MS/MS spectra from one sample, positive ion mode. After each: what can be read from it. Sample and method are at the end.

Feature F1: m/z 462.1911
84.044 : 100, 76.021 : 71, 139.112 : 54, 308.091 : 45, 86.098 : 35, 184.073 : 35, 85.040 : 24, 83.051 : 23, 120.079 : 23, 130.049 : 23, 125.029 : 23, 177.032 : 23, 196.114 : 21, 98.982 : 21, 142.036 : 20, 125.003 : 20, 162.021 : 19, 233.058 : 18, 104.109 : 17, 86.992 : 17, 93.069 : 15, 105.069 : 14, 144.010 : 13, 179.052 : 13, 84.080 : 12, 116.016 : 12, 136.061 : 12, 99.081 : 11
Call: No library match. No formula scored well. By mass alone: 85.040 C3H5N2O+, 84.080 C5H10N+. Observed at 2.4 min.

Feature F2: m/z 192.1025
192.102 : 100 <precursor>, 150.090 : 26 <C9H12NO+ loss of C2H2O>, 149.084 : 20, 134.061 : 20 <C8H8NO+ loss of C3H6O>, 108.078 : 11, 107.072 : 11, 151.095 : 5, 135.066 : 4, 109.079 : 4, 117.067 : 3, 105.045 : 3, 145.068 : 3, 91.058 : 3, 181.079 : 3, 148.075 : 2 <C9H10NO+ loss of C2H4O>, 174.090 : 2 <C11H12NO+ loss of H2O>, 79.055 : 2 <C6H7+ loss of C5H7NO2>, 175.092 : 2, 90.017 : 2, 106.069 : 2, 122.096 : 2 <C8H12N+ loss of C3H2O2>, 152.109 : 2, 83.048 : 2 <C5H7O+ loss of C6H7NO>, 107.047 : 2, 93.035 : 1 <C6H5O+ loss of C5H9NO>, 80.049 : 1 <C5H6N+ loss of C6H8O2>, 139.066 : 1, 75.077 : 1
Call: Ion formula C11H14NO2+; adduct and structure open. This scan alone may not settle the call. Estimated probability 0.97. Observed at 2.4 min.

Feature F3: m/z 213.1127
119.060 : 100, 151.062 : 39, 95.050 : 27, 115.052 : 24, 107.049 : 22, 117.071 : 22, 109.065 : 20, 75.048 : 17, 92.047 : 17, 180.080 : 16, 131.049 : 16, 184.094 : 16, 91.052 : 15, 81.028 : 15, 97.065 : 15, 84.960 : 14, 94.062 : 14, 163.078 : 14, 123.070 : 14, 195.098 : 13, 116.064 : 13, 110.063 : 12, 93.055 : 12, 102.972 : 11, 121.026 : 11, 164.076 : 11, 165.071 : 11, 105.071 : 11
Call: Ion formula C11H17O4+; adduct and structure open. This scan alone may not settle the call. Much of the strong signal is not assigned to this ion. Observed at 2.4 min.

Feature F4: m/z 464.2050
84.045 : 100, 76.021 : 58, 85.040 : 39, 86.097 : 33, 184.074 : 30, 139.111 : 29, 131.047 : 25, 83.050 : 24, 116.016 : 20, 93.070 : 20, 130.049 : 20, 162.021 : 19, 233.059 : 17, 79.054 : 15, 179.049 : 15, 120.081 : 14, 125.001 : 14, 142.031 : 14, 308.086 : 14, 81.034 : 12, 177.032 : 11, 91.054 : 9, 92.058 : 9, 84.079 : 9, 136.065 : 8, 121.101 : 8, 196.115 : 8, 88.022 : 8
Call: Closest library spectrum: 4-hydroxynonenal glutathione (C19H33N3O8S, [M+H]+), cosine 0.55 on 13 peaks; too weak to name it. Candidate ion formulas, none certain: C19H34N3O8S+ (score 0.09, explains 96%). By mass alone: 120.081 C8H10N+, 86.097 C5H12N+, 85.040 C3H5N2O+, 84.079 C5H10N+, 84.045 C4H6NO+. Observed at 2.4 min.

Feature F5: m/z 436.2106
84.044 : 100 <C4H6NO+>, 159.083 : 62 <C8H15OS+>, 76.021 : 56 <C2H6NS+>, 162.021 : 31 <C5H8NO3S+>, 116.016 : 30 <C4H6NOS+>, 86.098 : 26 <C5H12N+>, 87.027 : 24 <C4H7S+>, 161.098 : 24, 129.067 : 22 <C5H9N2O2+>, 109.098 : 21, 202.126 : 18 <C10H20NOS+>, 104.107 : 17 <C5H14NO+>, 88.023 : 16 <C3H6NS+>, 184.074 : 16, 130.051 : 15 <C5H8NO3+>, 143.089 : 14 <C8H15S+>, 144.011 : 14 <C5H6NO2S+>, 145.063 : 13, 125.001 : 13, 93.068 : 13 <C7H9+>, 89.005 : 13 <C3H5OS+>, 79.054 : 13 <C6H7+>, 81.069 : 13 <C6H9+>, 186.130 : 12 <C10H20NS+>, 91.054 : 12 <C7H7+>, 127.114 : 11, 290.142 : 11 <C13H24NO4S+ loss of C5H10N2O3>, 105.069 : 10 <C8H9+>
Call: C18H34N3O7S+; most likely C18H33N3O7S as [M+H]+. No structure assigned. Estimated probability 0.87. Observed at 2.4 min.
Possible structures for C18H33N3O7S [M+H]+ (probability): NC(CCC(=O)NC(CSCCCCCCCCO)C(=O)NCC(=O)O)C(=O)O (in silico): 0.06; CCCCCC(CCO)SCC(NC(=O)CCC(N)C(=O)O)C(=O)NCC(=O)O (in silico): 0.05; Glutamyl-S-(C8H17O)-cysteinylglycine, CCCCCCCC(O)SCC(NC(=O)CCC(N)C(=O)O)C(=O)NCC(=O)O: 0.03; something else: 0.86

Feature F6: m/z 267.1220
79.054 : 100 <C6H7+ loss of C8H12O5>, 107.047 : 36, 131.049 : 29 <C9H7O+ loss of C5H12O4>, 105.045 : 26, 115.055 : 17 <C9H7+ loss of C5H12O5>, 93.070 : 16 <C7H9+ loss of C7H10O5>, 129.072 : 16, 147.079 : 16, 105.072 : 12, 153.078 : 11, 193.093 : 11, 83.055 : 11, 145.063 : 10 <C10H9O+ loss of C4H10O4>, 117.070 : 9 <C9H9+ loss of C5H10O5>, 96.046 : 9, 180.091 : 9, 97.014 : 9 <CH5O5+ loss of C13H14>, 121.021 : 9, 209.090 : 9, 91.058 : 8, 251.090 : 8 <C13H15O5+ loss of CH4>, 129.112 : 8, 92.058 : 8, 119.043 : 8, 162.060 : 8, 103.055 : 7 <C8H7+ loss of C6H12O5>, 104.059 : 7, 115.036 : 7
Call: Best ion formula, uncertain: C14H19O5+. Estimated probability 0.55. Observed at 2.4 min.

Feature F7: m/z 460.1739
84.044 : 100 <C4H6NO+>, 177.032 : 54, 76.022 : 44, 130.052 : 37, 85.041 : 36, 79.055 : 26 <C6H7+>, 93.070 : 23 <C7H9+>, 116.015 : 20, 109.102 : 20 <C8H13+>, 95.086 : 18 <C7H11+>, 124.999 : 16, 107.086 : 16 <C8H11+>, 160.008 : 14, 105.044 : 13, 131.044 : 13, 230.123 : 13, 86.097 : 13 <C5H12N+>, 231.041 : 12, 113.037 : 11, 105.069 : 11, 460.177 : 11, 83.053 : 11, 179.048 : 11, 144.009 : 10, 143.083 : 9, 103.054 : 9 <C8H7+>, 91.052 : 9, 95.051 : 8 <C6H7O+>
Call: Best ion formula, uncertain: C18H32NNaO9P+. This ion alone may not settle the call. Estimated probability 0.59. Observed at 2.4 min.

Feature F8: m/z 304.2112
85.028 : 100 <C4H5O2+>, 79.053 : 13, 115.056 : 10, 122.057 : 10, 84.081 : 9 <C5H10N+>, 131.085 : 9 <C10H11+ loss of C5H19NO5>, 147.085 : 7, 216.034 : 7, 210.089 : 6, 243.136 : 6, 102.093 : 6 <C5H12NO+>, 207.033 : 6, 124.112 : 6 <C8H14N+ loss of C7H16O5>, 86.032 : 6, 124.999 : 6, 81.034 : 5 <C5H5O+>, 91.053 : 5 <C7H7+>, 182.081 : 5, 271.100 : 5, 304.215 : 5 <precursor>, 92.047 : 5, 184.098 : 5, 83.086 : 5 <C6H11+>, 170.085 : 5, 120.082 : 5 <C8H10N+ loss of C7H20O5>, 133.066 : 5 <C9H9O+ loss of C6H21NO4>, 175.078 : 4, 103.038 : 4 <C4H7O3+>
Call: Best ion formula, uncertain: C15H30NO5+. Estimated probability 0.79. Observed at 2.5 min.

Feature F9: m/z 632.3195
184.074 : 100, 86.096 : 41 <C5H12N+>, 125.000 : 28 <C2H6O4P+>, 104.107 : 22 <C5H14NO+>, 632.324 : 11 <precursor>, 630.305 : 6, 614.315 : 5 <C30H49NO10P+ loss of H2O>, 81.068 : 4 <C6H9+>
Call: Best ion formula, uncertain: C30H51NO11P+. This ion alone may not settle the call. Estimated probability 0.50. Observed at 2.5 min.

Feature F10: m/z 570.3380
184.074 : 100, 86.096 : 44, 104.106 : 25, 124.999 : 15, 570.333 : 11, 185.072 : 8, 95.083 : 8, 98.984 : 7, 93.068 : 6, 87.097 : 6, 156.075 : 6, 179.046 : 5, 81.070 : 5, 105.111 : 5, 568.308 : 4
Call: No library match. No formula scored well. By mass alone: 104.106 C5H14NO+, 86.096 C5H12N+. Observed at 2.6 min.

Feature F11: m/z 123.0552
123.055 : 100 <precursor>, 80.049 : 78 <C5H6N+ loss of HNCO>, 96.044 : 18 <C5H6NO+ loss of HCN>, 78.033 : 15 <C5H4N+ loss of CH3NO>, 106.013 : 5, 111.028 : 4
Call: [M+H]+ of C6H6N2O, probably Nicotinamide, NC(=O)c1cccnc1. Likely class: Pyridines and derivatives. Estimated probability 0.90. Observed at 2.6 min.
Possible structures for C6H6N2O [M+H]+ (probability): Nicotinamide, NC(=O)c1cccnc1: 0.90; something else: 0.10

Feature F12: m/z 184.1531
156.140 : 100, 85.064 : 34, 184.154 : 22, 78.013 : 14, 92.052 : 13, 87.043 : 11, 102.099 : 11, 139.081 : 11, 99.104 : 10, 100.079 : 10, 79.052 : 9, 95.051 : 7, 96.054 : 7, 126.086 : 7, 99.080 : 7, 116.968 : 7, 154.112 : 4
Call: Reads as inorganic or metal-containing ion. This scan alone may not settle the call. Estimated probability 0.77. Observed at 2.6 min.

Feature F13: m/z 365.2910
156.138 : 100 <C9H18NO+>, 183.152 : 47, 143.086 : 24 <C11H11+>, 79.051 : 17, 151.034 : 14, 217.088 : 14, 119.085 : 13 <C9H11+>, 157.066 : 13, 131.056 : 13, 123.081 : 12 <C8H11O+>, 145.065 : 12 <C10H9O+>, 166.115 : 11, 107.053 : 11, 181.069 : 11, 270.115 : 11, 102.097 : 10, 87.080 : 10 <C5H11O+>, 156.996 : 10, 129.075 : 10, 145.098 : 9 <C6H13N2O2+>, 157.142 : 9, 83.049 : 9 <C5H7O+>, 85.064 : 9 <C5H9O+>, 137.096 : 9 <C9H13O+>, 175.078 : 9, 81.029 : 9, 208.091 : 9, 211.065 : 9
Call: Ion formula C20H37N4O2+; adduct and structure open. This scan alone may not settle the call. Estimated probability 0.95. Observed at 2.6 min.

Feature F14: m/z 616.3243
184.073 : 100 <C5H15NO4P+>, 86.096 : 39 <C5H12N+>, 125.000 : 34 <C2H6O4P+>, 104.107 : 23 <C5H14NO+>, 185.075 : 6, 614.309 : 6, 616.319 : 5 <precursor>, 98.984 : 5 <H4O4P+>
Call: Tentatively the lipid LPC 22:6;O3 (C30H50NO10P, [M+H]+). Estimated probability 0.65. Observed at 2.7 min.

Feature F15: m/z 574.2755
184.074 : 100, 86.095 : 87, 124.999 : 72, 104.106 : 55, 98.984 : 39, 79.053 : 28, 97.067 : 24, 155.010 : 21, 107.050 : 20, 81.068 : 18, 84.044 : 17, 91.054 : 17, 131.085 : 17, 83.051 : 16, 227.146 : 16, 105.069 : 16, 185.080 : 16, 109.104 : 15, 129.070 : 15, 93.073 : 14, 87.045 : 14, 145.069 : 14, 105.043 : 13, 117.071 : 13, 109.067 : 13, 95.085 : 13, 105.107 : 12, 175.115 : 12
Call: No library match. No formula scored well. By mass alone: 129.070 C10H9+, 104.106 C5H14NO+, 87.045 C4H7O2+, 86.095 C5H12N+. Observed at 2.7 min.

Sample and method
Organism: Mus musculus
MS platform: maXis
Health: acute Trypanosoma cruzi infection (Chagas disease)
Material: heart tissue
Title: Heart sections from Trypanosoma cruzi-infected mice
